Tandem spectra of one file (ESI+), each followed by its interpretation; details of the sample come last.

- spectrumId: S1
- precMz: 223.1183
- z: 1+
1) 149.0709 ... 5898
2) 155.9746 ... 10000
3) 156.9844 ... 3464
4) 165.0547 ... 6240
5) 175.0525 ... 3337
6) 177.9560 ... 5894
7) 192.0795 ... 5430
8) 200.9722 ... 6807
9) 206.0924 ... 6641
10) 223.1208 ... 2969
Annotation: Ion formula C9H19O6+; adduct and structure open. A better scan would help confirm this. Much of the strong signal is not assigned to this ion. RT 1.2 min.

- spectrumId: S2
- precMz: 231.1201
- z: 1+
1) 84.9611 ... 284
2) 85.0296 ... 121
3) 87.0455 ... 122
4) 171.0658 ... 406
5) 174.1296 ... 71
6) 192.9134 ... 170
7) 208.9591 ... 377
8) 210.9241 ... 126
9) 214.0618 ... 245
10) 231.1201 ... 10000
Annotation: Ion formula probably C9H20NaO5+. A better scan would help confirm this. RT 1.2 min.

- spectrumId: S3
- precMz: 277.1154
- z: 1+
1) 84.9610 ... 275
2) 87.0452 ... 252 C4H7O2+
3) 88.0762 ... 4407 C4H10NO+
4) 149.0254 ... 507 C8H5O3+
5) 173.0832 ... 540
6) 192.0795 ... 943
7) 213.9250 ... 264
8) 254.9146 ... 919
9) 272.9252 ... 566
10) 277.1158 ... 10000 C12H18N2NaO4+ precursor
Annotation: [M+Na]+ of C12H18N2O4; a weak lead is Cc1ccc(NC(=O)OCCOCCO)cc1N or something close to it. Likely class: Benzene and substituted derivatives. Another ion of the same compound would help confirm this. RT 1.2 min.

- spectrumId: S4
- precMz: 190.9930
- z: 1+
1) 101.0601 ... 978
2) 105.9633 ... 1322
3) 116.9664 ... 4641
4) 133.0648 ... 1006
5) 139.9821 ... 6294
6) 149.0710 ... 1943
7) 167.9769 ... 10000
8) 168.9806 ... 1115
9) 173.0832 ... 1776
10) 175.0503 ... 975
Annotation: Reads as inorganic or metal-containing ion. RT 1.2 min.

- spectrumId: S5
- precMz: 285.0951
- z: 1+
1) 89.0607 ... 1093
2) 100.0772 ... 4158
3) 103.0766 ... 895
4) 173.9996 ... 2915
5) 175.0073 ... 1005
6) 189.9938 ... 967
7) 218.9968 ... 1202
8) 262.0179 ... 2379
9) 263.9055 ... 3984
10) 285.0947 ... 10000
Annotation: Small ions: 89.0607 C4H9O2+. Commonly read as 89.0607 (polyethylene glycol unit), though other structures fit. RT 1.3 min.

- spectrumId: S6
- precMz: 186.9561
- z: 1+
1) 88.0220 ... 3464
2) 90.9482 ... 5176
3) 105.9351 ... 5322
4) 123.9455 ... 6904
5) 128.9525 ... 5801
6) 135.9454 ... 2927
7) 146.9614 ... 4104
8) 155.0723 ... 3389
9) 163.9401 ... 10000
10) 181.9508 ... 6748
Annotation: Reads as inorganic or metal-containing ion. RT 1.2 min.

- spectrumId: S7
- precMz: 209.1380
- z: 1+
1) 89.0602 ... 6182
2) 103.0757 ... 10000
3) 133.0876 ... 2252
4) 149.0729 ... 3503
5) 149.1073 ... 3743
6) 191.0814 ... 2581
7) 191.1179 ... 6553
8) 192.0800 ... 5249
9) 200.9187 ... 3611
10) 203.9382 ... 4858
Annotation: Likely COCCOCCOCCOCCO (C9H20O5, [M+H]+). Much of the strong signal is not assigned to this ion. RT 1.2 min.

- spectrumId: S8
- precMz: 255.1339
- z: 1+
1) 89.0611 ... 1713 C4H9O2+
2) 100.0760 ... 737 C5H10NO+
3) 107.0719 ... 1479 C4H11O3+
4) 149.0709 ... 10000 C8H9N2O+
5) 150.0744 ... 1067
6) 167.0840 ... 418
7) 193.1000 ... 3291
8) 213.9261 ... 488
Annotation: [M+H]+ of C12H18N2O4; a weak lead is Cc1ccc(NC(=O)OCCOCCO)cc1N or something close to it. RT 1.2 min.
Structure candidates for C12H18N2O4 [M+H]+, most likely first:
- Cc1ccc(NC(=O)OCCOCCO)cc1N (39%)
- Cc1ccc(N)cc1NC(=O)OCCOCCO (21%)
- Cc1c(N)cccc1NC(=O)OCCOCCO (15%)
- something else (25%)

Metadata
Organism or sample type: Homo sapiens
Instrument: Q Exactive
Preparation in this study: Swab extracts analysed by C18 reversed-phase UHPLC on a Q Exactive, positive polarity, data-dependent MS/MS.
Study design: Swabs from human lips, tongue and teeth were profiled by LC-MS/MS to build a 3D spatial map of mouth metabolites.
Method: C18 RP-UHPLC, Q Exactive, positive mode
Material: mouth swab
Project: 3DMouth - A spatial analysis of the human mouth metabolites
